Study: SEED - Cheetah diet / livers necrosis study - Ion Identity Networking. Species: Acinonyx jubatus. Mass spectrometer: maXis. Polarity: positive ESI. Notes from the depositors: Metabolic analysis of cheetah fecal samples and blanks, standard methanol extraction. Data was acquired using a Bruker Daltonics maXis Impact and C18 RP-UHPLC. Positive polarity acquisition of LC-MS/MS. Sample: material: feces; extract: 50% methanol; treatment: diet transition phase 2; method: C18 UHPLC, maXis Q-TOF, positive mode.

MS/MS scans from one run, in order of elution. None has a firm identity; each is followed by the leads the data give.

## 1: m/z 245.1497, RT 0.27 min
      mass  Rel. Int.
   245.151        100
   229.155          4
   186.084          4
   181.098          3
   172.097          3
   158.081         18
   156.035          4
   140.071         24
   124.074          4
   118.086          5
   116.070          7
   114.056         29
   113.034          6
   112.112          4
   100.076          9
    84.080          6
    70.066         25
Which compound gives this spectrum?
Likely formula C11H21N2O4 ([M]+, ion C11H21N2O4+).
Assigned peaks: 70.066 C4H8N+ | 84.080 C5H10N+ | 100.076 C5H10NO+ | 112.112 C7H14N+ | 113.034 C4H5N2O2+ | 114.056 C5H8NO2+ | 116.070 C5H10NO2+ | 118.086 C5H12NO2+ | 140.071 C7H10NO2+ | 158.081 C7H12NO3+ | 172.097 C8H14NO3+ | 181.098 C9H13N2O2+ | 245.151 C11H21N2O4+ (precursor)
Possible structures for C11H21N2O4 [M]+ (probability): C[N+](C)(C)C(CO)C(=O)N1CCCC1C(=O)O (in silico) (18%) | none of these (82%)

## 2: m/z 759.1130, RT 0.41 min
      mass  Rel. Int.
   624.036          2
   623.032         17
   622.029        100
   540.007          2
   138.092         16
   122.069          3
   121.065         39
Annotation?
By mass alone: 138.092 C8H12NO+, 121.065 C8H9O+. No confident formula. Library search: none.

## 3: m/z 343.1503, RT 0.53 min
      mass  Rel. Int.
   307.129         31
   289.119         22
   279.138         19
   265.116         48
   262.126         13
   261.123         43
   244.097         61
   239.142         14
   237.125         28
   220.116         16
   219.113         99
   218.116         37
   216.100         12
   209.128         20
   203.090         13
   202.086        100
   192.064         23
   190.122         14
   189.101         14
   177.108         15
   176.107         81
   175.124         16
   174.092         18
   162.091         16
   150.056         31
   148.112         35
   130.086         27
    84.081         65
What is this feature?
Likely formula C15H22N2O7 ([M+H]+, ion C15H23N2O7+).
Assigned peaks: 84.081 C5H10N+ | 130.086 C6H12NO2+ | 148.112 C10H14N+ | 150.056 C8H8NO2+ | 162.091 C10H12NO+ | 174.092 C11H12NO+ | 176.107 C11H14NO+ | 202.086 C12H12NO2+ | 209.128 C11H17N2O2+ | 219.113 C12H15N2O2+ | 244.097 C14H14NO3+ | 261.123 C14H17N2O3+ | 289.119 C15H17N2O4+ | 307.129 C15H19N2O5+
Possible structures for C15H22N2O7 [M+H]+ (probability): NC(CCCCn1c(C(=O)O)ccc1C1OCC(O)C1O)C(=O)O (in silico) (13%) | none of these (87%)

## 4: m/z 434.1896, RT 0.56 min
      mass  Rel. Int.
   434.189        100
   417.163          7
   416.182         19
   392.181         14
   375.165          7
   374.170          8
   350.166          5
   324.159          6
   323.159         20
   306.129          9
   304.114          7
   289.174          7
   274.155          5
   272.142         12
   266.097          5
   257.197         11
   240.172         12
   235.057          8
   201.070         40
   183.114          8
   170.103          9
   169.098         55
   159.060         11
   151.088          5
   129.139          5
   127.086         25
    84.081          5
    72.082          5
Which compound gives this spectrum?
Likely formula C17H31N5O4S2 ([M+H]+, ion C17H32N5O4S2+).
Assigned peaks: 84.081 C5H10N+ | 127.086 C6H11N2O+ | 129.139 C7H17N2+ | 169.098 C8H13N2O2+ | 183.114 C9H15N2O2+ | 235.057 C8H15N2O2S2+ | 240.172 C12H22N3O2+ | 257.197 C12H25N4O2+ | 272.142 C12H22N3O2S+ | 274.155 C15H20N3O2+ | 304.114 C12H22N3O2S2+ | 306.129 C15H20N3O2S+ | 350.166 C16H24N5O2S+ | 375.165 C16H29N3O3S2+• | 417.163 C17H29N4O4S2+ | 434.189 C17H32N5O4S2+ (precursor)

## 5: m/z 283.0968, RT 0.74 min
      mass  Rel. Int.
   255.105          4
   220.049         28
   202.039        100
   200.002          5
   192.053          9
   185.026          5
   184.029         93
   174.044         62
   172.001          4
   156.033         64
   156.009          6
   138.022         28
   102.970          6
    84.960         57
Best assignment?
Likely calcium adduct ion: CaC11H19N2O4+.

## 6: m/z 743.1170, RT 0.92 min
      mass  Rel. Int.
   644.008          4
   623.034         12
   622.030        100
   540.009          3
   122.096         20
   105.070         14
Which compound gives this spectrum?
By mass alone: 122.096 C8H12N+, 105.070 C8H9+. No confident formula. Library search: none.

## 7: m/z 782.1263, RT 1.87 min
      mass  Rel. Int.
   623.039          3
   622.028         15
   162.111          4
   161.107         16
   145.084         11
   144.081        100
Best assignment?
By mass alone: 161.107 C10H13N2+, 144.081 C10H10N+. No confident formula. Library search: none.

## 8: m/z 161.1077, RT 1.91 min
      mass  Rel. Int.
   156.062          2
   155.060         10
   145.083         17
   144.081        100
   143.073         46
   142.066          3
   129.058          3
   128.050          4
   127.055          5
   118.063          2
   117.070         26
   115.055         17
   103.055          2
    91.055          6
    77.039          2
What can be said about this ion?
[M+H]+ of C10H12N2, probably Tryptamine, NCCc1c[nH]c2ccccc12.
Assigned peaks: 91.055 C7H7+ | 115.055 C9H7+ | 117.070 C9H9+ | 143.073 C10H9N+• | 144.081 C10H10N+
Possible structures for C10H12N2 [M+H]+ (probability): Tryptamine, NCCc1c[nH]c2ccccc12 (83%) | none of these (17%)

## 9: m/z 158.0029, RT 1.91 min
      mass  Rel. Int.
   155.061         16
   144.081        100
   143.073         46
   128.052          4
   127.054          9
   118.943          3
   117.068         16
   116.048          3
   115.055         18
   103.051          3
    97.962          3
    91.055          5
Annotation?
No confident formula. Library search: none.

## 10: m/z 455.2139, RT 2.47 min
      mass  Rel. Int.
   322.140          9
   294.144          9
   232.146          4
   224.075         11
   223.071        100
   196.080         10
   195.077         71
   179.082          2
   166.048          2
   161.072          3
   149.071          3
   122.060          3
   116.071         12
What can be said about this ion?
By mass alone: 116.071 C5H10NO2+. Tentative formulas, best first: C20H31N4O8+, score 0.18. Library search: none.

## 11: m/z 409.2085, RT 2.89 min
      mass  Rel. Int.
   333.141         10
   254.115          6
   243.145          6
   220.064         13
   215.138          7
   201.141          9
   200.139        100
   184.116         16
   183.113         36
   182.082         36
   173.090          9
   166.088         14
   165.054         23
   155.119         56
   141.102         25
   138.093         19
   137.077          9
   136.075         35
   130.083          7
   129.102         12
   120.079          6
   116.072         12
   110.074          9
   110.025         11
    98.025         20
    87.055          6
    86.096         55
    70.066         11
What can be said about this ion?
Tentatively Asn-Leu-Tyr, CC(C)CC(NC(=O)C(N)CC(N)=O)C(=O)NC(Cc1ccc(O)cc1)C(=O)O or a related isomer (C19H28N4O6, [M+H]+).
Assigned peaks: 86.096 C5H12N+ | 87.055 C3H7N2O+ | 98.025 C4H4NO2+ | 110.025 C5H4NO2+ | 116.072 C5H10NO2+ | 129.102 C6H13N2O+ | 136.075 C8H10NO+ | 141.102 C7H13N2O+ | 155.119 C8H15N2O+ | 165.054 C7H7N3O2+• | 182.082 C9H12NO3+ | 183.113 C9H15N2O2+ | 200.139 C9H18N3O2+ | 220.064 C14H8N2O+• | 243.145 C10H19N4O3+
Possible structures for C19H28N4O6 [M+H]+ (probability): Asn-Leu-Tyr, CC(C)CC(NC(=O)C(N)CC(N)=O)C(=O)NC(Cc1ccc(O)cc1)C(=O)O (42%) | Asn-Ile-Tyr, CCC(C)C(NC(=O)C(N)CC(N)=O)C(=O)NC(Cc1ccc(O)cc1)C(=O)O (10%) | none of these (48%)

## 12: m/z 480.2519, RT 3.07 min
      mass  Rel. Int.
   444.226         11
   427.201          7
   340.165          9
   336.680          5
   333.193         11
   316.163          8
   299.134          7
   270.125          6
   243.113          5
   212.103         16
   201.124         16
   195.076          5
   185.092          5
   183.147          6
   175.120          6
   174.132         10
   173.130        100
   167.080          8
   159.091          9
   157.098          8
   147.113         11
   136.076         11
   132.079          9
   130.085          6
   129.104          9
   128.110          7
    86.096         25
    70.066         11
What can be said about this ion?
By mass alone: 147.113 C6H15N2O2+, 136.076 C8H10NO+, 86.096 C5H12N+. No confident formula. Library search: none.

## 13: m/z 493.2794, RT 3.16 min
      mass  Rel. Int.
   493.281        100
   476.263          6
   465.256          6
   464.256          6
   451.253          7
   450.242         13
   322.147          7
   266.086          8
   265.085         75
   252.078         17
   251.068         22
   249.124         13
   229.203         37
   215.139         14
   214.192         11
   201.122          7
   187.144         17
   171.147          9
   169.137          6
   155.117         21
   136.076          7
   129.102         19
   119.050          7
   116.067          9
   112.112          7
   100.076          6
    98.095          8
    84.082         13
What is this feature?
Likely formula C28H36N4O4 ([M+H]+, ion C28H37N4O4+). This scan alone may not settle the call.
Assigned peaks: 100.076 C5H10NO+ | 112.112 C7H14N+ | 119.050 C8H7O+ | 129.102 C6H13N2O+ | 136.076 C8H10NO+ | 187.144 C9H19N2O2+ | 214.192 C11H24N3O+ | 215.139 C10H19N2O3+ | 229.203 C11H25N4O+ | 249.124 C13H17N2O3+ | 251.068 C14H9N3O2+• | 252.078 C16H12O3+• | 265.085 C15H11N3O2+• | 464.256 C27H34N3O4+ | 493.281 C28H37N4O4+ (precursor)
Possible structures for C28H36N4O4 [M+H]+ (probability): O=C1C2c3cc(ccc3OC2c2ccc(O)cc2)C2CC(O)=NCCCN1CCCCNCCCN2 (22%) | O=C1CC2NCCCNCCCCN(CCCN1)C(=O)C=Cc1ccc(O)c(c1)Oc1ccc2cc1 (12%) | O=C1CC2NCCCNCCCCN(CCCN1)C(=O)C1c3c(cccc32)OC1c1ccc(O)cc1 (12%) | none of these (54%)

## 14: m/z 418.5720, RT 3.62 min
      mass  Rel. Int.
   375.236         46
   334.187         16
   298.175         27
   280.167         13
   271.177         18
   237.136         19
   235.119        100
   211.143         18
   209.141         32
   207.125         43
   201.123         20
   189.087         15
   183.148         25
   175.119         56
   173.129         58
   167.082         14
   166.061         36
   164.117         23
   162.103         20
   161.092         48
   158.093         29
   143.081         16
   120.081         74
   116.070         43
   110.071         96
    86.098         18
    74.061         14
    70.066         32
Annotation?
By mass alone: 173.129 C8H17N2O2+, 167.082 C8H11N2O2+, 162.103 C9H12N3+, 161.092 C6H13N2O3+, 120.081 C8H10N+, 116.070 C5H10NO2+, 110.071 C5H8N3+, 74.061 C3H8NO+. No confident formula. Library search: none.

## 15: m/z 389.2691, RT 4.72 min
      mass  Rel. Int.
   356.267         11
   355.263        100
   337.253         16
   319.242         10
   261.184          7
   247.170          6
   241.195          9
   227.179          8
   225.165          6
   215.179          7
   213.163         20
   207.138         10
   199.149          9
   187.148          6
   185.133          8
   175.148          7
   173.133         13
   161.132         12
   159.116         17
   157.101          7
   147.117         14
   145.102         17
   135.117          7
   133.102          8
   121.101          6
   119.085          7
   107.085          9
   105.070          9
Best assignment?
Ion formula C24H37O4+; adduct and structure open.
